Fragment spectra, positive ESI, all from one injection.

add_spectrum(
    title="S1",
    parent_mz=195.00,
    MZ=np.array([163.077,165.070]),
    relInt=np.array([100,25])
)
Likely inorganic or metal-containing ion. A better scan would help confirm this. RT 0.8 min.

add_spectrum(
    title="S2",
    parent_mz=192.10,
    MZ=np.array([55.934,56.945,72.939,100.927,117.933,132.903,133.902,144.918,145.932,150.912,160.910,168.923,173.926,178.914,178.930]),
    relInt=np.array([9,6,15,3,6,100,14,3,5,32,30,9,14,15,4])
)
Likely inorganic or metal-containing ion. RT 0.8 min.

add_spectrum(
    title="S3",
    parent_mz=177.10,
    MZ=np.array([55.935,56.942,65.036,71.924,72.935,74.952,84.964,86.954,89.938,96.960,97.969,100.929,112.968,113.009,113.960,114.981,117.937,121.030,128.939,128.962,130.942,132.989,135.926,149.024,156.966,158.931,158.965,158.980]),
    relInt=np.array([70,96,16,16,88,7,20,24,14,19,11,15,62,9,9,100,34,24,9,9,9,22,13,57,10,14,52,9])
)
Likely inorganic or metal-containing ion. RT 0.8 min.

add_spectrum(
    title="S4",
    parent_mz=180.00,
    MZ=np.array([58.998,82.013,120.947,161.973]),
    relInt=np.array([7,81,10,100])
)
Likely inorganic or metal-containing ion. A better scan would help confirm this. RT 0.9 min.

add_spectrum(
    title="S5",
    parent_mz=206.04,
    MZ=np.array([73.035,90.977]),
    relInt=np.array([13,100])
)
Likely inorganic or metal-containing ion. A better scan would help confirm this. RT 1.0 min.

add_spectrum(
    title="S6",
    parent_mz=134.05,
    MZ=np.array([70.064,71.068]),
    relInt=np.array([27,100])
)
Likely inorganic or metal-containing ion. A better scan would help confirm this. RT 1.0 min.

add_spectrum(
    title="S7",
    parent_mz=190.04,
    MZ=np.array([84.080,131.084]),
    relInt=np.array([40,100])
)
Likely inorganic or metal-containing ion. A better scan would help confirm this. RT 1.0 min.

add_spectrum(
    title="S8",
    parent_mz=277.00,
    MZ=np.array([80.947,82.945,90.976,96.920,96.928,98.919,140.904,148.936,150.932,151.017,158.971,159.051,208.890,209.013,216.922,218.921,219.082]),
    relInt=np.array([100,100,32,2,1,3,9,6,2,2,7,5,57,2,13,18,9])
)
Likely inorganic or metal-containing ion. RT 1.0 min.

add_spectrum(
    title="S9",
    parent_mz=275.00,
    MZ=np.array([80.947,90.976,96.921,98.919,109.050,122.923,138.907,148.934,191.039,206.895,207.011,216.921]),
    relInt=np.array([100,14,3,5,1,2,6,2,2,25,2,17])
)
Likely inorganic or metal-containing ion. RT 1.0 min.

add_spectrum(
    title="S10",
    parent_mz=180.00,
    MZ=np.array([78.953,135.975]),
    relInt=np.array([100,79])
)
Likely inorganic or metal-containing ion. RT 1.1 min.

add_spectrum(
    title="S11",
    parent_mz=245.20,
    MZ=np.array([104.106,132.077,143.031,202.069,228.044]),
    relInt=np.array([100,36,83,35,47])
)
Likely inorganic or metal-containing ion. A better scan would help confirm this. RT 1.1 min.

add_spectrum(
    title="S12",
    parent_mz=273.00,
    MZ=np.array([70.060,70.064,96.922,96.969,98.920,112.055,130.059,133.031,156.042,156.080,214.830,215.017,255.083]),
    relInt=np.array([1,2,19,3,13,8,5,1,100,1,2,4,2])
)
Likely inorganic or metal-containing ion. A better scan would help confirm this. RT 1.1 min.

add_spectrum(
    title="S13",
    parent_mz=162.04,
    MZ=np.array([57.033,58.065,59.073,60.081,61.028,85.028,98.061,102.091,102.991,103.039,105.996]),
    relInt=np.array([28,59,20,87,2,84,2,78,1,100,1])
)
Low-mass fragments fit 103.039 C4H7O3+, 85.028 C4H5O2+, 58.065 C3H8N+. Often a marker: 85.028 (the acylcarnitine marker); isomers are possible. RT 1.1 min.

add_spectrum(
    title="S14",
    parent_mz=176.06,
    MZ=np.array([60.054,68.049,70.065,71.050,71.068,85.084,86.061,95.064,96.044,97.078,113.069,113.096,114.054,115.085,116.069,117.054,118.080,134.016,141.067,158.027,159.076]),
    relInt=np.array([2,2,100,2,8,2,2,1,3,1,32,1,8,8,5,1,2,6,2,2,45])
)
Likely inorganic or metal-containing ion. A better scan would help confirm this. RT 1.1 min.

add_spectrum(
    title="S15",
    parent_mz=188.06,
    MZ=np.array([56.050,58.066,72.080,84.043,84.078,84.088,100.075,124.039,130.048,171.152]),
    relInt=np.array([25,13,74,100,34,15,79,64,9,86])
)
Likely inorganic or metal-containing ion. A better scan would help confirm this. RT 1.1 min.

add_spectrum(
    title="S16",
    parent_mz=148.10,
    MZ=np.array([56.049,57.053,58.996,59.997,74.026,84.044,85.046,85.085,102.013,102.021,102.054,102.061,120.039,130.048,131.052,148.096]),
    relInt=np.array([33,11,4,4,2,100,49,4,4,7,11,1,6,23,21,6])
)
Likely inorganic or metal-containing ion. A better scan would help confirm this. RT 1.1 min.

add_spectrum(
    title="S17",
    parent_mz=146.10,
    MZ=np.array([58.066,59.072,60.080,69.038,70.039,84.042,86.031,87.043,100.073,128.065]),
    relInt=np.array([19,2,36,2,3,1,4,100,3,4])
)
Likely inorganic or metal-containing ion. A better scan would help confirm this. RT 1.1 min.

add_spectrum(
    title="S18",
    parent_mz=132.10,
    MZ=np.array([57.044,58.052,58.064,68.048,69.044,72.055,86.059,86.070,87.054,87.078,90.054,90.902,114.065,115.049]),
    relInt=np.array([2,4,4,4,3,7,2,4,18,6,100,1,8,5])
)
Low-mass fragments fit 72.055 C2H6N3+. The spectrum may be mixed. RT 1.1 min.

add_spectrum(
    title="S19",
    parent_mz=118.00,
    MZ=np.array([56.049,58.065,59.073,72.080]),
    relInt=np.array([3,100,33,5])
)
Likely inorganic or metal-containing ion. A better scan would help confirm this. RT 1.1 min.

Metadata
Source: Mus musculus
Mass spectrometer: ABI Sciex 5600 TripleTOF
Treatment: none (chow diet)
Genotype: Ahr knockout (Ahr-/-)
Material: serum
Sample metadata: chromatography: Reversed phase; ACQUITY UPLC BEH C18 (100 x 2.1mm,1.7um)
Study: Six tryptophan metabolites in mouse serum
